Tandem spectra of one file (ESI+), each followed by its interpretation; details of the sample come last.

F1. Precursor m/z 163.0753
163.0755; 205 [C10H11O2+ (precursor)]
107.0855; 77 [C8H11+]
105.0337; 1000 [C7H5O+]
101.0960; 101
100.0246; 99
91.8916; 141
89.0597; 309
86.8891; 56
84.9601; 64
83.9260; 56
83.0856; 61
57.0705; 333
55.0548; 132 [C4H7+]
53.0705; 56
Interpretation: Composition C10H11O2+; not identified further. This scan alone may not settle the call. Estimated probability 0.98. Eluted at 259 s.
Chance of each structure for C10H10O2 [M+H]+: Benzoylacetone, CC(=O)CC(=O)c1ccccc1 (32%); something else (68%)

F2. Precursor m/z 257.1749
257.1749; 1000 [C14H25O4+ (precursor)]
239.1641; 179 [C14H23O3+]
221.1538; 214 [C14H21O2+]
203.1434; 119 [C14H19O+]
193.1593; 204 [C13H21O+]
175.1485; 560 [C13H19+]
137.0965; 154 [C9H13O+]
133.1015; 126 [C10H13+]
123.0808; 137 [C8H11O+]
119.0858; 293 [C9H11+]
109.1014; 184 [C8H13+]
95.0856; 236 [C7H11+]
93.0700; 143 [C7H9+]
81.0701; 141 [C6H9+]
Interpretation: A weak lead: FA 14:2;O2, C14H24O4, [M+H]+. Estimated probability 0.65. Eluted at 258 s.

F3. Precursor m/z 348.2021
256.2636; 54
226.1229; 24
169.0862; 23
165.0547; 198 [C9H9O3+]
149.0598; 157 [C9H9O2+]
121.0286; 41 [C7H5O2+]
114.0632; 56
113.0599; 1000 [C6H9O2+ (piece *CCOC(=O)C(=C)C)]
109.1013; 41 [C8H13+]
95.0857; 35
93.0699; 30
91.0543; 87 [C7H7+]
90.9768; 47
81.0699; 32
Interpretation: Likely Tetraethylene glycol dimethacrylate, C=C(C)C(=O)OCCOCCOCCOCCOC(=O)C(=C)C (C16H26O7, [M+NH4]+). Estimated probability 0.73. Eluted at 260 s.
Chance of each structure for C16H26O7 [M+NH4]+: Tetraethylene glycol dimethacrylate, C=C(C)C(=O)OCCOCCOCCOCCOC(=O)C(=C)C (73%); something else (27%)

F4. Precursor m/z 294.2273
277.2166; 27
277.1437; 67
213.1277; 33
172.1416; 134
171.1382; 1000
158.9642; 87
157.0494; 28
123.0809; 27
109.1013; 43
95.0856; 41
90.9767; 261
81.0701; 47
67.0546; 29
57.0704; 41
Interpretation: Composition C14H32NO5+; not identified further. Much of the strong signal is not assigned to this ion. Eluted at 259 s.

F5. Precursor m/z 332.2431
297.2060; 238 [C17H29O4+]
279.1953; 434 [C17H27O3+]
261.1852; 149 [C17H25O2+]
251.2008; 390 [C16H27O2+]
233.1905; 137 [C16H25O+]
201.1126; 152 [C10H17O4+]
153.0912; 171 [C9H13O2+]
149.0600; 1000 [C9H9O2+]
125.0964; 129 [C8H13O+]
121.1015; 163 [C9H13+]
109.1015; 158 [C8H13+]
95.0856; 220 [C7H11+]
81.0701; 201 [C6H9+]
67.0547; 132 [C5H7+]
Interpretation: [M+NH4]+ of C17H30O5; a weak lead is 5-oxoheptadecanedioic acid, O=C(O)CCCCCCCCCCCC(=O)CCCC(=O)O or something close to it. Class: Fatty Acyls. Estimated probability 0.51. Eluted at 258 s.
Chance of each structure for C17H30O5 [M+NH4]+: 9-oxoheptadecanedioic acid, O=C(O)CCCCCCCC(=O)CCCCCCCC(=O)O (30%); 5-oxoheptadecanedioic acid, O=C(O)CCCCCCCCCCCC(=O)CCCC(=O)O (4%); 6-oxoheptadecanedioic acid, O=C(O)CCCCCCCCCCC(=O)CCCCC(=O)O (3%); something else (63%)

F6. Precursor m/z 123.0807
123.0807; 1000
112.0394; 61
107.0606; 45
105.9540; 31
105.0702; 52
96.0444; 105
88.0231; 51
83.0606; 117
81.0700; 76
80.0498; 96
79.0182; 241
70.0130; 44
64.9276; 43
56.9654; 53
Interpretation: Likely formula C8H10O ([M+H]+, ion C8H11O+). Eluted at 258 s.

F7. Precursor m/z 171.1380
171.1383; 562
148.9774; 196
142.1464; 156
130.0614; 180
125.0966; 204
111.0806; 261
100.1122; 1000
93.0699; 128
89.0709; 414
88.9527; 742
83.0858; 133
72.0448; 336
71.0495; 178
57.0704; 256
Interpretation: Likely formula C10H18O2 ([M+H]+, ion C10H19O2+). Much of the strong signal is not assigned to this ion. Eluted at 262 s.

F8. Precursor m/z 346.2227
189.1124; 33
165.0548; 1000 [C9H9O3+]
149.0600; 724 [C9H9O2+]
141.0914; 79 [C8H13O2+]
123.0808; 61 [C8H11O+]
121.0285; 166 [C7H5O2+]
113.0598; 241 [C6H9O2+]
105.0338; 55 [C7H5O+]
99.0442; 42 [C5H7O2+]
97.0649; 43 [C6H9O+]
95.0855; 47 [C7H11+]
91.8925; 35
90.9767; 93
80.9481; 77
Interpretation: Best ion formula, uncertain: C17H32NO6+. Estimated probability 0.58. Eluted at 261 s.

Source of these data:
Organism or sample type: Homo sapiens
MS platform: Q Exactive
Study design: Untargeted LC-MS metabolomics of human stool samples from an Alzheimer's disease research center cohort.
Material: stool
Data set: U19 Stanford ADRC Samples
Accession: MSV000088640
